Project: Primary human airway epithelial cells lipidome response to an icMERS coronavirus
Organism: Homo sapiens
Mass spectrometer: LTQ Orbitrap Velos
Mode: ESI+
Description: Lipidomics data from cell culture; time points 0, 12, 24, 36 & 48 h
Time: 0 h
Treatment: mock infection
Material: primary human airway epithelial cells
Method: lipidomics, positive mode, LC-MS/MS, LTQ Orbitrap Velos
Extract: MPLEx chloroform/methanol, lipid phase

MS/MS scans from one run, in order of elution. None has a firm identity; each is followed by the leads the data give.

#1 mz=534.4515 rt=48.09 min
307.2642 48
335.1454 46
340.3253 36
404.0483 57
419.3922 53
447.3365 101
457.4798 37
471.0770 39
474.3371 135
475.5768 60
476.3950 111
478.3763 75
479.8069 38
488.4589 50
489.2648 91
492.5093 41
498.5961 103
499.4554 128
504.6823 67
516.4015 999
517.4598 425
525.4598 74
Best ion formula, uncertain: C33H60NO4+.

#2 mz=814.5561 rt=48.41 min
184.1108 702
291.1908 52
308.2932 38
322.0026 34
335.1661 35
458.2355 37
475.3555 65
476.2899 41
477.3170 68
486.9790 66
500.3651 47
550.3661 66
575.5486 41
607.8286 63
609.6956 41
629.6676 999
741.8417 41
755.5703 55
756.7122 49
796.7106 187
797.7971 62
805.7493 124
Best ion formula, uncertain: C42H82NNaO10P+. Some main peaks are unassigned, so the spectrum may be mixed.

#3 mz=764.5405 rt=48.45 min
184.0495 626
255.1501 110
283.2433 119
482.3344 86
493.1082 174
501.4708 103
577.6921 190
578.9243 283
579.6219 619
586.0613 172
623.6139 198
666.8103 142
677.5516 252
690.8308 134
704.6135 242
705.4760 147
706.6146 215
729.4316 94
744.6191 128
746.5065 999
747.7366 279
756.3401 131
Best ion formula, uncertain: C40H79NO10P+. This scan alone may not settle the call.

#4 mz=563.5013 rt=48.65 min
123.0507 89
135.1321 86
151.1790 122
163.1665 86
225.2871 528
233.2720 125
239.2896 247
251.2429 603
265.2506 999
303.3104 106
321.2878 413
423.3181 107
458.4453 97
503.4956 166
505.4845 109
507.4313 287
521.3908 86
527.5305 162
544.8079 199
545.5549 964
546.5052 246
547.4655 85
The ion is C36H67O4+. This scan alone may not settle the call.

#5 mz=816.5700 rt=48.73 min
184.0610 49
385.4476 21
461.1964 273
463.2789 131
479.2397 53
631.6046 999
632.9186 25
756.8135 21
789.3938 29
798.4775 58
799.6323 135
Best ion formula, uncertain: C44H83NO10P+. This scan alone may not settle the call.
Peak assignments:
184.0610: C8H10NO4+
461.1964: C21H34O9P+
479.2397: C22H40O9P+
631.6046: C42H79O3+

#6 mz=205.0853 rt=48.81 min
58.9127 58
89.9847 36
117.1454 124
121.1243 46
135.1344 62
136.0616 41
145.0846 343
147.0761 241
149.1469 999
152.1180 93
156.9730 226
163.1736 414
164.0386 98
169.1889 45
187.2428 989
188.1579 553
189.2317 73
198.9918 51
Unassigned.

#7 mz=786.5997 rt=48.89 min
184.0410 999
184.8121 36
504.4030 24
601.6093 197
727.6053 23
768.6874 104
Best ion formula, uncertain: C44H85NO8P+. This scan alone may not settle the call.

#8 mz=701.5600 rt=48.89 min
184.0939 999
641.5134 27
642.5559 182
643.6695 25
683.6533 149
Best ion formula, uncertain: C39H78N2O6P+. This scan alone may not settle the call.
